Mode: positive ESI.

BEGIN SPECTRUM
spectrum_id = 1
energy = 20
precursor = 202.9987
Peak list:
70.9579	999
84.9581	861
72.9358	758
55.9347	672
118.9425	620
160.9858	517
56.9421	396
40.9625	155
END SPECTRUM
Reads as inorganic or metal-containing ion. Retention 21.8 min.

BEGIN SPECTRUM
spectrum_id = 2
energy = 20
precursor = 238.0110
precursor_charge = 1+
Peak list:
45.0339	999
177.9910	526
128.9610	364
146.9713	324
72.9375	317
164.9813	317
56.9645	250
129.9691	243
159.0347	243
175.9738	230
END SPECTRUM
Reads as inorganic or metal-containing ion. Retention 21.8 min.

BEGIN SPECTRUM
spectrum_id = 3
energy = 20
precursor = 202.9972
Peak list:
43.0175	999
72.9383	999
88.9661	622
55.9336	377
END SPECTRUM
Reads as inorganic or metal-containing ion. Retention 21.8 min.

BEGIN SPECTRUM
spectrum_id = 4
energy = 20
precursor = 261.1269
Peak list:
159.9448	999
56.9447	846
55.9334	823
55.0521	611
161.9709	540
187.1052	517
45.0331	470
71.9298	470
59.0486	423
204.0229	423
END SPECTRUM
Small ions: 59.0486 C3H7O+, 45.0331 C2H5O+. Retention 21.8 min.

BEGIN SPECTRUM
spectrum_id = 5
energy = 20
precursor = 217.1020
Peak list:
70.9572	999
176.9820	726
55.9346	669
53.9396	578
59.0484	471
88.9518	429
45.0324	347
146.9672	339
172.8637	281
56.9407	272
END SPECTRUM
Reads as inorganic or metal-containing ion. This scan alone may not settle the call. Retention 21.8 min.

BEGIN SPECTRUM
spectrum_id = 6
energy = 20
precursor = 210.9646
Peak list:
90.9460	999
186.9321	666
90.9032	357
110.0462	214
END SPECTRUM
Reads as inorganic or metal-containing ion. Retention 21.8 min.

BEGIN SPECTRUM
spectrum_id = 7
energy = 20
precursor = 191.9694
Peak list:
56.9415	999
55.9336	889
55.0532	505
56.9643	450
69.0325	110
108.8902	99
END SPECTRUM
Reads as inorganic or metal-containing ion. Retention 21.8 min.

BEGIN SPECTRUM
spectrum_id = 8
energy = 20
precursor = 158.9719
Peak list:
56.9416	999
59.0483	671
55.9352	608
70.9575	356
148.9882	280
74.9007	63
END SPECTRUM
Reads as inorganic or metal-containing ion. Retention 21.8 min.

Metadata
Sample origin: Homo sapiens
Mass spectrometer: Bruker TIMS tof MS
Study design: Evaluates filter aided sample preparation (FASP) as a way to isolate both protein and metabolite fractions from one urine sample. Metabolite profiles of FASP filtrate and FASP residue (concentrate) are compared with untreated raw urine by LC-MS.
Extract: FASP residue (concentrate)
Material: urine
Sample: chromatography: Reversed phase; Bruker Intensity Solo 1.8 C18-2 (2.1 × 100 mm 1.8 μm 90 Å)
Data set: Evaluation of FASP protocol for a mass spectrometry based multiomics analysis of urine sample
